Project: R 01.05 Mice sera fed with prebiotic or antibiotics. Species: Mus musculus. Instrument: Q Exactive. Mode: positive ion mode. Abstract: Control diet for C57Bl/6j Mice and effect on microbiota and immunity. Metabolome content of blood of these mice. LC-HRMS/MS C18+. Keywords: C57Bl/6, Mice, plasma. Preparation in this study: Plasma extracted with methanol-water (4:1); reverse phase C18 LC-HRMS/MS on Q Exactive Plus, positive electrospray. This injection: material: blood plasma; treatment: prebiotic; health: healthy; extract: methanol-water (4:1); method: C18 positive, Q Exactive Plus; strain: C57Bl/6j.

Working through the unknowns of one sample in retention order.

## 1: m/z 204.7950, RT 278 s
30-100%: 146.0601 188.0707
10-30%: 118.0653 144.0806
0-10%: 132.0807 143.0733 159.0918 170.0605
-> No formula scored well. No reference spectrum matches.

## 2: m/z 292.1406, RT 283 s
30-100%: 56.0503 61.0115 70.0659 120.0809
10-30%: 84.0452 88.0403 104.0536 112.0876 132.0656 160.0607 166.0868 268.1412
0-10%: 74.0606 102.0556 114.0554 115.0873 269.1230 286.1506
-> Small ions: 132.0656 C5H10NO3+, 120.0809 C8H10N+, 115.0873 C5H11N2O+, 114.0554 C5H8NO2+, 112.0876 C5H10N3+, 102.0556 C4H8NO2+, 88.0403 C3H6NO2+, 84.0452 C4H6NO+, 74.0606 C3H8NO+, 70.0659 C4H8N+, 56.0503 C3H6N+. No formula scored well. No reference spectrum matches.

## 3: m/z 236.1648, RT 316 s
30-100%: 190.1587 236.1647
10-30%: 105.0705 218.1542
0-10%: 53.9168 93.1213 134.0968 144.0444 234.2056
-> The ion is C14H22NO2+. This scan alone may not settle the call.

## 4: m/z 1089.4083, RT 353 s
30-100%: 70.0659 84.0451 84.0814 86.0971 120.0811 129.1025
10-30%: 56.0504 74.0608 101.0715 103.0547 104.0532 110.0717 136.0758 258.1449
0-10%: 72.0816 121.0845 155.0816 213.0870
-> Small ions: 120.0811 C8H10N+, 110.0717 C5H8N3+, 103.0547 C8H7+, 101.0715 C4H9N2O+, 86.0971 C5H12N+, 84.0814 C5H10N+, 84.0451 C4H6NO+, 74.0608 C3H8NO+, 72.0816 C4H10N+, 70.0659 C4H8N+, 56.0504 C3H6N+. No formula scored well. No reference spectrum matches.

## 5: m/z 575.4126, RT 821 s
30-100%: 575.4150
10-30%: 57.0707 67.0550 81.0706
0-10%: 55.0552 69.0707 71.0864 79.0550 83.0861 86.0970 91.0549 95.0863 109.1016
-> Small ions: 109.1016 C8H13+, 95.0863 C7H11+, 91.0549 C7H7+, 86.0970 C5H12N+, 83.0861 C6H11+, 81.0706 C6H9+, 79.0550 C6H7+, 71.0864 C5H11+, 69.0707 C5H9+, 67.0550 C5H7+, 57.0707 C4H9+, 55.0552 C4H7+. No formula scored well. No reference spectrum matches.

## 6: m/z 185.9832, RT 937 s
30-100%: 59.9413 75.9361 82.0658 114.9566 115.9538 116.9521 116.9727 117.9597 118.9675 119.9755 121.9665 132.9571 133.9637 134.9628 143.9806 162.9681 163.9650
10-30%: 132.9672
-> Reads as inorganic or metal-containing ion.
